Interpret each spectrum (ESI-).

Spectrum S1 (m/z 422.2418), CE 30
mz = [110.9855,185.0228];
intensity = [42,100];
Best ion formula, uncertain: C20H38O7P-. The selected precursor is its M+1 isotope peak. Estimated probability 0.68. It comes off at 9.3 min.

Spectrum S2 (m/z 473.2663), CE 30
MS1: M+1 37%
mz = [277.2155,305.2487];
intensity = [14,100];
ann = ["","C20H33O2-"]
Likely formula C22H45O7P ([M+Na-2H]-, ion C22H43NaO7P-). Another ion of the same compound would help confirm this. Estimated probability 0.80. It comes off at 9.4 min.

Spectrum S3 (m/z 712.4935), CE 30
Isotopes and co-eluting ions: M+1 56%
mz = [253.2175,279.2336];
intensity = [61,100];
ann = ["C16H29O2-","C18H31O2-"]
Likely formula C39H72NO8P ([M-H]-, ion C39H71NO8P-). Estimated probability 1.00. It comes off at 9.7 min.

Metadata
Organism: Ipomoea batatas
Instrument: Shimadzu LCMS-9030
Study design: Leaf metabolite profiles of four sweet potato cultivars grown in a randomized block trial in South Africa were compared by untargeted LC-MS. The aim was to find biochemical differences between cultivars.
Material: leaves
Extract: 80% methanol
Method: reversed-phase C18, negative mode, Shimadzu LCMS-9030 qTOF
Strain: Atacama
Project: Metabolomic profiles of sweet potato (Ipomoea batatas) cultivars: Insights into biochemical differences
Accession: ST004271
